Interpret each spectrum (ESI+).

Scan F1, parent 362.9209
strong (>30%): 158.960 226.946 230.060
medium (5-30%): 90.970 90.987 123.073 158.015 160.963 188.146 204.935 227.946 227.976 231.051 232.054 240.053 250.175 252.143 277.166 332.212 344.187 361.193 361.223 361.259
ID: Reads as inorganic or metal-containing ion. A better scan would help confirm this. Retention time: 12.8 min.

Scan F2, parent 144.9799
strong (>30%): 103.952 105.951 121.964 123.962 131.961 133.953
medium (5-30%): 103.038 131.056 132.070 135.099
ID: Reads as inorganic or metal-containing ion. Retention time: 12.8 min.

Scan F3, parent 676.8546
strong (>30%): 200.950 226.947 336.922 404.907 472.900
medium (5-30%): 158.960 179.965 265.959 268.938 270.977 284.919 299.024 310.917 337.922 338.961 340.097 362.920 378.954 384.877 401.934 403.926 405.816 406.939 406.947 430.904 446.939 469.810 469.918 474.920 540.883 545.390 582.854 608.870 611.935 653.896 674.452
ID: Reads as inorganic or metal-containing ion. Retention time: 12.9 min.

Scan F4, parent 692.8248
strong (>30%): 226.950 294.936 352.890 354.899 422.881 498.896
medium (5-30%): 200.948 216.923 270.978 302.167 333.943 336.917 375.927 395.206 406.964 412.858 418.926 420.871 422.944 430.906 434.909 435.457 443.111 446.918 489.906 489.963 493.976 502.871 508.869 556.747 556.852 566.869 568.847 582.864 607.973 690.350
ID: Reads as inorganic or metal-containing ion. Retention time: 13.0 min.

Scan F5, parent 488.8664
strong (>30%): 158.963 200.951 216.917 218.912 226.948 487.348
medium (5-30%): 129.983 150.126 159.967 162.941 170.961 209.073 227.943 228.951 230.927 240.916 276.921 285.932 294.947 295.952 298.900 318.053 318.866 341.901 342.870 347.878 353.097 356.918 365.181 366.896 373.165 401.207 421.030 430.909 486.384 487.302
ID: Reads as inorganic or metal-containing ion. Retention time: 13.0 min.

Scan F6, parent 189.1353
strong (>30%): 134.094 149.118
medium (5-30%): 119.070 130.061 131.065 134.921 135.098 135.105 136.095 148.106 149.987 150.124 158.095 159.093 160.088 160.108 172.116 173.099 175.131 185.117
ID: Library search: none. Formula: undetermined. Mass differences fit C3H9N to 130.061. Retention time: 13.0 min.

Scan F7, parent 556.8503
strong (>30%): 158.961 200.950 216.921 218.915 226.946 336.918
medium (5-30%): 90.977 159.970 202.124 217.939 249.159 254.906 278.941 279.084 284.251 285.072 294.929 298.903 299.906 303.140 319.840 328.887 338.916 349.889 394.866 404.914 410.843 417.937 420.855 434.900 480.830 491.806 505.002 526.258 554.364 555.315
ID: Reads as inorganic or metal-containing ion. Retention time: 13.1 min.

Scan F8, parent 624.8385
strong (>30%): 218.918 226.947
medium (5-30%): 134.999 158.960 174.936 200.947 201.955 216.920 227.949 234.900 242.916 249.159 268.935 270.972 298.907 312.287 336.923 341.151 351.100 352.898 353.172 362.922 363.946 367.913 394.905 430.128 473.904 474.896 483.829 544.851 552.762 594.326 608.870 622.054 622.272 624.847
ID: Reads as inorganic or metal-containing ion. Retention time: 13.1 min.

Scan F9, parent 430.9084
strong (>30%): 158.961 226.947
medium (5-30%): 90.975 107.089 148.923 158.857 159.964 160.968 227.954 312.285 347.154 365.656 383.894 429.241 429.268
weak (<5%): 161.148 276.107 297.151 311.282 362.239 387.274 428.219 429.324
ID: Reads as inorganic or metal-containing ion. Retention time: 13.1 min.

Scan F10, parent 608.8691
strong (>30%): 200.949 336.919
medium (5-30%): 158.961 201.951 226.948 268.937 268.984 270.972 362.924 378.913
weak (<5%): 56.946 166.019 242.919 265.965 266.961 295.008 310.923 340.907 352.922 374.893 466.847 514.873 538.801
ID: Reads as inorganic or metal-containing ion. Retention time: 13.1 min.

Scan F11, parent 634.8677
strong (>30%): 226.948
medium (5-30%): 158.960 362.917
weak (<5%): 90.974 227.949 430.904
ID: Reads as inorganic or metal-containing ion. Retention time: 13.2 min.

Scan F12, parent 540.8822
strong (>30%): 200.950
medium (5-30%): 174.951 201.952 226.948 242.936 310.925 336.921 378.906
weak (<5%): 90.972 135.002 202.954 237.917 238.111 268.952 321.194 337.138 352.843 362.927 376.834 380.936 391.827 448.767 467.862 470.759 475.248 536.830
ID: Reads as inorganic or metal-containing ion. Retention time: 13.2 min.

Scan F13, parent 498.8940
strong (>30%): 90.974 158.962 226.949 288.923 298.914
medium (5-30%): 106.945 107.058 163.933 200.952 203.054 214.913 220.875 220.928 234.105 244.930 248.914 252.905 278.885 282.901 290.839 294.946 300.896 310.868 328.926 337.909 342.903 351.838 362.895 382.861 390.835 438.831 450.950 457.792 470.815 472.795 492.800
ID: Reads as inorganic or metal-containing ion. Retention time: 13.2 min.

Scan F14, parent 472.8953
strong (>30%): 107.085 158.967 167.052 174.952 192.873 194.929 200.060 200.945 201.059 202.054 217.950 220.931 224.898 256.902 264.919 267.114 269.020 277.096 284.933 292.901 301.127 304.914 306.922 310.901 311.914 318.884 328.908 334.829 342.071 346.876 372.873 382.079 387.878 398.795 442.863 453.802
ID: Reads as inorganic or metal-containing ion. Retention time: 13.2 min.

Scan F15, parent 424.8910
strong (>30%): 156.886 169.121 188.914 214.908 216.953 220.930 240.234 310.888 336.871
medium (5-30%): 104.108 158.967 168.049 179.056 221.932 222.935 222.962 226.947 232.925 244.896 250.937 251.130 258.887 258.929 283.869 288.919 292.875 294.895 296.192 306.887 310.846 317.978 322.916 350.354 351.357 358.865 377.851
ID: Reads as inorganic or metal-containing ion. Retention time: 13.2 min.

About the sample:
Acquired on: maXis
Run type: blank
Study: CF sinusitis samples
